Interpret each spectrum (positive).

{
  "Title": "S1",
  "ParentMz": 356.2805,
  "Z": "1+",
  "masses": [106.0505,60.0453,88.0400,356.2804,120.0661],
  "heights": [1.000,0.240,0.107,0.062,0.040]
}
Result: Probably FA 17:1 amide of serine, C20H37NO4, as [M+H]+. Retention 14.8 min.
Peak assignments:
  356.2804 C20H38NO4+ (precursor)
  120.0661 C4H10NO3+
  106.0505 C3H8NO3+
  88.0400 C3H6NO2+
  60.0453 C2H6NO+

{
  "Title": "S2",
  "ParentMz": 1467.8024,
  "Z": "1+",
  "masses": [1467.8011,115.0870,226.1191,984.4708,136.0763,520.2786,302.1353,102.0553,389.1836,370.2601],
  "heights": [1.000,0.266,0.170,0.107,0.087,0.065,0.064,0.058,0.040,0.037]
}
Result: Small ions: 136.0763 C8H10NO+, 115.0870 C5H11N2O+, 102.0553 C4H8NO2+. Retention 14.8 min.

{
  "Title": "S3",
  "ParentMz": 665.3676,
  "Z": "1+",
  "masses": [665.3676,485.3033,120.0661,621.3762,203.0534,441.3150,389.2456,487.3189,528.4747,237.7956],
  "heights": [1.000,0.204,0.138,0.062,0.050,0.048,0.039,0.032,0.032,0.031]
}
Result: Tentative composition C37H54NaO9+. Retention 14.8 min.

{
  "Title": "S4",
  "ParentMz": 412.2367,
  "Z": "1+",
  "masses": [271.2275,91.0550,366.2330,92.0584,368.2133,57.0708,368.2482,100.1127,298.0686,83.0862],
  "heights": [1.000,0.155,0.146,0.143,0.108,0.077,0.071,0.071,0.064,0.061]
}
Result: Small ions: 100.1127 C6H14N+, 91.0550 C7H7+, 83.0862 C6H11+. Tentative formulas, best first: C18H38NO7S+ (61% of fragment height). Retention 14.9 min.

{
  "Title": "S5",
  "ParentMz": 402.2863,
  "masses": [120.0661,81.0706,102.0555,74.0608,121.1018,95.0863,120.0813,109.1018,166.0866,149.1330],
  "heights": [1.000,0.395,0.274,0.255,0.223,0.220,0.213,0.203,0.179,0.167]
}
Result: Likely formula C21H39NO6 ([M+H]+, ion C21H40NO6+). Retention 14.9 min.
Peak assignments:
  166.0866 C9H12NO2+
  149.1330 C11H17+
  121.1018 C9H13+
  120.0813 C8H10N+
  120.0661 C4H10NO3+
  109.1018 C8H13+
  102.0555 C4H8NO2+
  95.0863 C7H11+
  81.0706 C6H9+
  74.0608 C3H8NO+

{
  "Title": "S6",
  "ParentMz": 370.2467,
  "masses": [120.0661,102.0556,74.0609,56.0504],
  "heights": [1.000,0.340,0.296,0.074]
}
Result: Small ions: 120.0661 C4H10NO3+, 102.0556 C4H8NO2+. Retention 15.0 min.

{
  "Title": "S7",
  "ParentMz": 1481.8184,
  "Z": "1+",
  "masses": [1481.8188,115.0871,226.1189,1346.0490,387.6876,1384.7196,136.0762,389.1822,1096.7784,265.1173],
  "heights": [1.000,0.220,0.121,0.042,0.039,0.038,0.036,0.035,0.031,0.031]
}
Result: Small ions: 136.0762 C8H10NO+, 115.0871 C5H11N2O+. Retention 15.0 min.

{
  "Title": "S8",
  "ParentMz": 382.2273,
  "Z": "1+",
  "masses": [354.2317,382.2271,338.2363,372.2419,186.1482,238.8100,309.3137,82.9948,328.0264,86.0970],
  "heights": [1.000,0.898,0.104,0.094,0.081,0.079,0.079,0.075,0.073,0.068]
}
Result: Precursor loses CO to 354.2317. Small ions: 86.0970 C5H12N+. Tentative formulas, best first: C17H36NO6S+ (40% of fragment height). Retention 15.0 min.

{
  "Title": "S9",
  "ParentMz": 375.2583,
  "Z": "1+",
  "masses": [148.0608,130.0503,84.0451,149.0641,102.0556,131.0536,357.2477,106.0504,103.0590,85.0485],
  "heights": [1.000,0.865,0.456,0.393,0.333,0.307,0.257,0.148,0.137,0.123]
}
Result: Tentative composition C19H36NO6+. What was isolated is the M+1 isotope of that ion. Retention 15.1 min.

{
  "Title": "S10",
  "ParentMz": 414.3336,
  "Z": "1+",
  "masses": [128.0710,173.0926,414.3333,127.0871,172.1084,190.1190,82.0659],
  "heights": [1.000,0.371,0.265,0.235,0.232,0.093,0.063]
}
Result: Tentative composition C22H44N3O4+. Retention 15.2 min.
Peak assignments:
  414.3333 C22H44N3O4+ (precursor)
  190.1190 C7H16N3O3+
  173.0926 C7H13N2O3+
  172.1084 C7H14N3O2+
  128.0710 C6H10NO2+
  127.0871 C6H11N2O+
  82.0659 C5H8N+

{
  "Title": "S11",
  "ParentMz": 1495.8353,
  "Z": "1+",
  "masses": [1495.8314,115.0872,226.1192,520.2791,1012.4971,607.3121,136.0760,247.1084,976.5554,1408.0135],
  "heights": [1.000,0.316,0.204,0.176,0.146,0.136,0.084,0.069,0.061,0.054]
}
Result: Small ions: 136.0760 C8H10NO+, 115.0872 C5H11N2O+. Retention 15.2 min.

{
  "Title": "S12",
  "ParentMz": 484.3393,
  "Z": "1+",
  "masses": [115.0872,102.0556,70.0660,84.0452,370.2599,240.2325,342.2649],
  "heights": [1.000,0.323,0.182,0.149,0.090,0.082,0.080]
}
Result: Likely formula C25H45N3O6 ([M+H]+, ion C25H46N3O6+). Retention 15.3 min.
Peak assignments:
  370.2599 C20H36NO5+
  342.2649 C19H36NO4+
  240.2325 C15H30NO+
  115.0872 C5H11N2O+
  102.0556 C4H8NO2+
  84.0452 C4H6NO+
  70.0660 C4H8N+

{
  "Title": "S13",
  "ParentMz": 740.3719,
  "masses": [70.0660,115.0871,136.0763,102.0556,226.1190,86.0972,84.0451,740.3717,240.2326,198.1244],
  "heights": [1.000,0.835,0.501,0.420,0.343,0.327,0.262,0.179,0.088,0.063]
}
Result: Small ions: 136.0763 C8H10NO+, 115.0871 C5H11N2O+, 102.0556 C4H8NO2+, 86.0972 C5H12N+, 84.0451 C4H6NO+. Retention 15.3 min.

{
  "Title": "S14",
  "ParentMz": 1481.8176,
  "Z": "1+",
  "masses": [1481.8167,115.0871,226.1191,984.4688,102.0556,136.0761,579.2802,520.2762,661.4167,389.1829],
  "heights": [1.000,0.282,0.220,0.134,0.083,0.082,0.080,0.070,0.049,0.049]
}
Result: Tentative composition C72H113N12O21+. Another ion of the same compound would help confirm this. Retention 15.3 min.
Peak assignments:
  1481.8167 C72H113N12O21+ (precursor)
  226.1191 C10H16N3O3+
  136.0761 C8H10NO+
  115.0871 C5H11N2O+
  102.0556 C4H8NO2+

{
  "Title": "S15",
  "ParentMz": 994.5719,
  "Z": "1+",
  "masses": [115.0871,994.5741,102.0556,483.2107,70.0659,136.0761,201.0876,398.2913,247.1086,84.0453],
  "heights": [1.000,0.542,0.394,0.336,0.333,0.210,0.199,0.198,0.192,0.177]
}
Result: Small ions: 136.0761 C8H10NO+, 115.0871 C5H11N2O+, 102.0556 C4H8NO2+, 70.0659 C4H8N+. Retention 15.3 min.

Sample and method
Organism or sample type: Bacillus amyloliquefaciens
MS platform: Q Exactive
Preparation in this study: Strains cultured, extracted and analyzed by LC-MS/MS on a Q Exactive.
Strain: GZYCT-4
Project: Tiny Earth JGI strains Batch 1
MassIVE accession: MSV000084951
